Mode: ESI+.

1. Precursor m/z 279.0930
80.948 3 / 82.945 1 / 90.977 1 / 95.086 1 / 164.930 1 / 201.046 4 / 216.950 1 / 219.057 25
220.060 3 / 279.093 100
Tentative composition C18H16OP+. RT 250 s.

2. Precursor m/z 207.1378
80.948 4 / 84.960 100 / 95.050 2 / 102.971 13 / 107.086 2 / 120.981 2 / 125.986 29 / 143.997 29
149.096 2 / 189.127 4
Tentative composition C13H19O2+. This scan alone may not settle the call. Much of the strong signal is not assigned to this ion. RT 250 s.

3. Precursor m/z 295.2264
57.071 20 = C4H9+ / 80.948 28 / 81.070 31 = C6H9+ / 90.977 100 / 95.086 40 = C7H11+ / 121.101 19 = C9H13+ / 151.112 23 = C10H15O+ / 158.964 24
163.075 19 / 277.216 20 = C18H29O2+ (H2O lost)
C18H31O3+; most likely C18H30O3 as [M+H]+. No structure assigned. Estimated probability 0.80. RT 251 s.

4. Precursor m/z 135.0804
65.039 1 / 72.081 2 / 79.055 5 = C6H7+ (C3H4O lost) / 91.055 10 = C7H7+ (C2H4O lost) / 105.070 10 = C8H9+ (CH2O lost) / 107.086 100 = C8H11+ (CO lost) / 108.089 12 / 109.065 6 = C7H9O+ (C2H2 lost)
119.060 2 / 135.080 12 = precursor
C9H11O+; most likely C9H10O as [M+H]+. No structure assigned. Class: Benzene and substituted derivatives. Estimated probability 0.88. RT 251 s.
Structure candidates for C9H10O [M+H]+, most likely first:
  3,4-Dimethylbenzaldehyde, Cc1ccc(C=O)cc1C: 0.15
  2,4-Dimethylbenzaldehyde, Cc1ccc(C=O)c(C)c1: 0.07
  3,5-Dimethylbenzaldehyde, Cc1cc(C)cc(C=O)c1: 0.04
  none of these: 0.74

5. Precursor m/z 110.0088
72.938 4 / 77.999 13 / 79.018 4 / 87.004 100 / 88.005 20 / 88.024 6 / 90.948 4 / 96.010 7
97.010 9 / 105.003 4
Likely magnesium adduct ion: MgC3H4NO2+. Estimated probability 0.94. RT 252 s.

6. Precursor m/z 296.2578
57.071 10 = C4H9+ / 59.050 41 = C3H7O+ / 80.949 13 / 81.070 16 = C6H9+ / 95.086 22 = C7H11+ / 105.034 46 = C7H5O+ / 135.117 10 = C10H15+ / 163.075 100
279.232 13 = C18H31O2+ (NH3 lost) / 296.256 12 = precursor
C18H34NO2+; most likely C18H30O2 as [M+NH4]+. No structure assigned. This scan alone may not settle the call. Estimated probability 0.80. RT 252 s.

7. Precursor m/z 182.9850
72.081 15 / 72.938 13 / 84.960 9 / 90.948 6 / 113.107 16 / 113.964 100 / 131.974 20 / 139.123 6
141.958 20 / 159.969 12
Likely inorganic or metal-containing ion. Estimated probability 0.80. RT 252 s.

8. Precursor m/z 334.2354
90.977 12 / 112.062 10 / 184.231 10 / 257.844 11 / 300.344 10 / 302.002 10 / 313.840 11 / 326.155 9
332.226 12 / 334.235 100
Tentative composition C18H33NNaO3+. This scan alone may not settle the call. RT 253 s.

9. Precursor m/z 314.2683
59.050 24 = C3H7O+ / 67.055 12 = C5H7+ / 71.086 14 = C5H11+ / 81.070 20 = C6H9+ / 95.086 15 = C7H11+ / 105.034 30 = C7H5O+ / 149.060 17 / 163.075 100
164.079 16 / 279.232 15 = C18H31O2+ (H2O + NH3 lost)
Composition C18H36NO3+; not identified further. Estimated probability 0.96. RT 254 s.

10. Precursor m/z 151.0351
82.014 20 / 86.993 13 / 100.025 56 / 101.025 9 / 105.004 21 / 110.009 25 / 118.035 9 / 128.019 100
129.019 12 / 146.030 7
Likely magnesium adduct ion: MgC5H7N2O2+. Estimated probability 0.79. RT 257 s.

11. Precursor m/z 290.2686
56.050 6 = C3H6N+ / 58.066 5 = C3H8N+ / 74.061 6 = C3H8NO+ / 88.076 7 = C4H10NO+ / 91.888 4 / 118.086 3 = C5H12NO2+ / 122.081 7 = C4H12NO3+ / 242.247 33 = C15H32NO+ (CH4O2 lost)
243.251 5 / 290.268 100 = precursor
[M+H]+ of C16H35NO3; a weak lead is N,N-bis(2-hydroxyethyl)dodecan-1-amine oxide, CCCCCCCCCCCC[N+]([O-])(CCO)CCO or something close to it. Class: Organonitrogen compounds. Estimated probability 0.59. RT 258 s.
Structure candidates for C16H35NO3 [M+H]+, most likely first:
  N,N-bis(2-hydroxyethyl)dodecan-1-amine oxide, CCCCCCCCCCCC[N+]([O-])(CCO)CCO: 0.59
  none of these: 0.41

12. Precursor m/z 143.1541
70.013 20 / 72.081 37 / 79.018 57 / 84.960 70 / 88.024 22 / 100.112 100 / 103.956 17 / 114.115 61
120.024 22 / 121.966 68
C8H19N2+; most likely C8H18N2 as [M+H]+. No structure assigned. Much of the strong signal is not assigned to this ion. RT 259 s.

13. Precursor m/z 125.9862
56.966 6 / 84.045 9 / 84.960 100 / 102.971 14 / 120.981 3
Likely calcium adduct ion: CaC3H4NO2+. Estimated probability 0.65. RT 259 s.

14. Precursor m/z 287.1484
57.071 3 / 69.034 6 = C4H5O+ (*C(=O)C(=C)C) / 82.945 4 / 90.977 71 / 113.060 100 = C6H9O2+ (*CCOC(=O)C(=C)C) / 114.063 7 / 116.071 6 / 188.128 3
195.012 2 / 220.934 22
[M+H]+ of C14H22O6, probably C=C(C)C(=O)OCCOCCOCCOC(=O)C(=C)C. Estimated probability 0.72. RT 260 s.
Structure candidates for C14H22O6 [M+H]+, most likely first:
  C=C(C)C(=O)OCCOCCOCCOC(=O)C(=C)C: 0.72
  none of these: 0.28

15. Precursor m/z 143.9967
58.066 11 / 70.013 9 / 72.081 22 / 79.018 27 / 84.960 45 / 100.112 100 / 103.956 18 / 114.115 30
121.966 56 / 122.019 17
Fragments with one fitting formula: 79.018 C5H3O+. Formula: undetermined. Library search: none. RT 261 s.

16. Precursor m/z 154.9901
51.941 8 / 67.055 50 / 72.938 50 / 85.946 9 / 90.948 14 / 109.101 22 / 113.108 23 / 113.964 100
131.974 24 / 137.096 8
Likely iron adduct ion: FeC4H7N2O+. Estimated probability 0.94. RT 261 s.

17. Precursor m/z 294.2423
57.071 27 = C4H9+ / 67.055 32 = C5H7+ / 81.070 31 = C6H9+ / 90.977 100 / 95.086 32 = C7H11+ / 107.086 22 = C8H11+ / 109.101 24 = C8H13+ / 125.096 31 = C8H13O+
158.964 27 / 277.216 45 = C18H29O2+ (NH3 lost)
Tentative composition C18H32NO2+. Estimated probability 0.85. RT 262 s.

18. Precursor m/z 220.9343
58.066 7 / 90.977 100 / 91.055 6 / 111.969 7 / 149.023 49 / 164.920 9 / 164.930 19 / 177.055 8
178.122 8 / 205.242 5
Likely inorganic or metal-containing ion. This scan alone may not settle the call. Estimated probability 0.78. RT 265 s.

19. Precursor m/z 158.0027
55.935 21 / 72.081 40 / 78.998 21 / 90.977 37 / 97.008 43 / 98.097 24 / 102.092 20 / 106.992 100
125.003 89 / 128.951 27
Formula: undetermined. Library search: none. RT 265 s.

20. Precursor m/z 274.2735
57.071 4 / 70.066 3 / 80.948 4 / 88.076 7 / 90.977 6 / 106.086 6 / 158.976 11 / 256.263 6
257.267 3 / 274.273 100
Composition C16H36NO2+; not identified further. RT 265 s.

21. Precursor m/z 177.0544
88.022 12 / 91.888 4 / 116.053 4 / 119.049 4 / 121.029 3 / 121.101 6 / 128.951 8 / 149.023 100 = C8H5O3+ (C2H4 lost)
150.027 11 / 172.953 4
[M+H-H2O]+ of C10H10O4; best candidate, uncertain: Monoethyl phthalate, CCOC(=O)c1ccccc1C(=O)O. This scan alone may not settle the call. Estimated probability 0.52. RT 266 s.
Structure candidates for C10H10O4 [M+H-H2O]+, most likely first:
  Monoethyl phthalate, CCOC(=O)c1ccccc1C(=O)O: 0.52
  none of these: 0.48

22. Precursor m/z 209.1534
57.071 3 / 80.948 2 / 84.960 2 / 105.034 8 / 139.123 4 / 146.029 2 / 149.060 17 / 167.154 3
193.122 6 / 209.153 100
Tentative composition C13H21O2+. RT 267 s.

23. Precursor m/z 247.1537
57.071 17 = C4H9+ / 71.013 23 = C3H3O2+ / 89.024 100 = C3H5O3+ / 90.027 4 / 124.087 11 / 145.086 8 = C7H13O3+
[M+H]+ of C12H22O5; best candidate, uncertain: dibutyl (s)-malate, CCCCOC(=O)CC(O)C(=O)OCCCC. Class: Hydroxy acids and derivatives. Estimated probability 0.67. RT 268 s.
Structure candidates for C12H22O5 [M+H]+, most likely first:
  dibutyl (s)-malate, CCCCOC(=O)CC(O)C(=O)OCCCC: 0.67
  none of these: 0.33

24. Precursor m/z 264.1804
57.071 11 = C4H9+ (*CCCC) / 71.013 18 = C3H3O2+ / 89.024 100 = C3H5O3+ / 90.027 3 / 128.953 1 / 135.029 1 / 145.086 22 = C7H13O3+ / 146.089 2
191.091 2 / 247.154 2
[M+NH4]+ of C12H22O5, probably dibutyl (s)-malate, CCCCOC(=O)CC(O)C(=O)OCCCC. Estimated probability 0.73. RT 268 s.
Structure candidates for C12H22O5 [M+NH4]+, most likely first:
  dibutyl (s)-malate, CCCCOC(=O)CC(O)C(=O)OCCCC: 0.73
  none of these: 0.27

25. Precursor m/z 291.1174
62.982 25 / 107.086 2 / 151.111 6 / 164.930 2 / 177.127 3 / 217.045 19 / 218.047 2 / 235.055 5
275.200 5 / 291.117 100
Mass differences fit C4H8 to 235.055. Fragments with one fitting formula: 107.086 C8H11+. Formula: undetermined. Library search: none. RT 269 s.

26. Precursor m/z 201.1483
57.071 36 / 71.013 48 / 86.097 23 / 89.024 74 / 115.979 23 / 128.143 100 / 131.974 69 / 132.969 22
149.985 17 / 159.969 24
Fragments with one fitting formula: 128.143 C8H18N+, 89.024 C3H5O3+. Formula: undetermined. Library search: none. RT 269 s.

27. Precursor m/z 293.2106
55.055 42 = C4H7+ / 81.070 43 = C6H9+ / 90.977 100 / 93.070 55 = C7H9+ / 107.049 43 = C7H7O+ / 107.086 53 = C8H11+ / 149.096 44 = C10H13O+ / 158.964 42
275.200 87 = C18H27O2+ (H2O lost) / 293.210 40 = precursor
Composition C18H29O3+; not identified further. Estimated probability 1.00. RT 270 s.

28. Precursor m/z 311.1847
57.071 14 = C4H9+ / 153.054 13 = C8H9O3+ / 155.106 7 = C9H15O2+ / 209.117 100 = C12H17O3+ / 210.120 16 / 237.112 77 = C13H17O4+ (C4H10O lost) / 238.115 9 / 255.122 15 = C13H19O5+ (C4H8 lost)
269.135 9 / 293.211 8
C17H27O5+; most likely C17H26O5 as [M+H]+. No structure assigned. Estimated probability 0.87. RT 272 s.

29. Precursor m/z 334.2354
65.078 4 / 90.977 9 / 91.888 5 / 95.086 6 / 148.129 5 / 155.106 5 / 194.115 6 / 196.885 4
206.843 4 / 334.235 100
Tentative composition C18H33NNaO3+. This scan alone may not settle the call. RT 274 s.

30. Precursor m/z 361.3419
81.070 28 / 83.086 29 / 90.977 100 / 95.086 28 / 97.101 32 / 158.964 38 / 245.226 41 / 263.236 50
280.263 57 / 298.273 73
Fragments with one fitting formula: 97.101 C7H13+, 95.086 C7H11+, 83.086 C6H11+, 81.070 C6H9+. Formula: undetermined. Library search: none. RT 275 s.

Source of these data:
Sample origin: Homo sapiens
MS platform: Q Exactive
Study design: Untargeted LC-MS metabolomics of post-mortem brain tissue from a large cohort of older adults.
Material: brain tissue
Project: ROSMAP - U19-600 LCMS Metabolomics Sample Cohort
